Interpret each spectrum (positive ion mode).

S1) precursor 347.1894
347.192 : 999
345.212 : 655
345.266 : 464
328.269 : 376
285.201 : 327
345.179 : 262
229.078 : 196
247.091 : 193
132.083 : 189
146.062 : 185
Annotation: Best ion formula, uncertain: C20H27O5+. This scan alone may not settle the call. Elutes at 321 s.

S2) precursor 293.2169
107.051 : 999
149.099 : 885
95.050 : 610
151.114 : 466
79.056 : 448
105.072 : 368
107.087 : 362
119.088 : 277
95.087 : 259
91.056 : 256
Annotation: Small ions: 79.056 C6H7+. No confident formula. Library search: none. Elutes at 324 s.

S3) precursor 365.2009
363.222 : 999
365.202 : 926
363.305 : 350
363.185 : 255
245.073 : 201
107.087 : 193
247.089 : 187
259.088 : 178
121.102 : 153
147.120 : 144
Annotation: Small ions: 121.102 C9H13+, 107.087 C8H11+. No confident formula. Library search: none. Elutes at 321 s.

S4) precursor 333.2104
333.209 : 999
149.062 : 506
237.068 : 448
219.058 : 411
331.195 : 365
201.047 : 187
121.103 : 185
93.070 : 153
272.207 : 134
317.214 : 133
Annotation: Best ion formula, uncertain: C20H29O4+. This scan alone may not settle the call. Some main peaks are unassigned, so the spectrum may be mixed. Elutes at 324 s.

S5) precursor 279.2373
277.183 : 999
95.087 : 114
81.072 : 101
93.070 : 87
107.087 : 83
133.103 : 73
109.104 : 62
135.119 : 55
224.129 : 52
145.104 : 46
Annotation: Small ions: 135.119 C10H15+. No confident formula. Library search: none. Elutes at 325 s.

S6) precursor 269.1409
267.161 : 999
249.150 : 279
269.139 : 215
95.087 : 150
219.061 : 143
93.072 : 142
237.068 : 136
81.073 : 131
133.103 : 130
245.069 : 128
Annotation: Best ion formula, uncertain: C14H21O5+. This scan alone may not settle the call. Some main peaks are unassigned, so the spectrum may be mixed. Elutes at 322 s.

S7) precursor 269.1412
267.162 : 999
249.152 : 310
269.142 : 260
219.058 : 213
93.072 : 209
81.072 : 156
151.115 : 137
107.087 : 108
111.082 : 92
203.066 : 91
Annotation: Best ion formula, uncertain: C14H21O5+. This scan alone may not settle the call. Some main peaks are unassigned, so the spectrum may be mixed. Elutes at 324 s.

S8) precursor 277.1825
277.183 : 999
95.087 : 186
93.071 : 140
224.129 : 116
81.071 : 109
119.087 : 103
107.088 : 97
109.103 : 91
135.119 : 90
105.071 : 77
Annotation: Best ion formula, uncertain: C17H25O3+. (p = 0.52). Elutes at 322 s.
Peak formulas, by exact mass: 81.071 C6H9+; 93.071 C7H9+; 95.087 C7H11+; 105.071 C8H9+; 109.103 C8H13+; 119.087 C9H11+; 277.183 C17H25O3+ (precursor)

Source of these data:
Organism: Homo sapiens
Mass spectrometer: impact
Clinical group: healthy
Method: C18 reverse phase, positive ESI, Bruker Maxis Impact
Material: feces
Extract: methanol-water (1:1)
Study: SEED Grants - - Fecal
Keywords: GNPS, SEED Grants, Metabolomics, Fecal
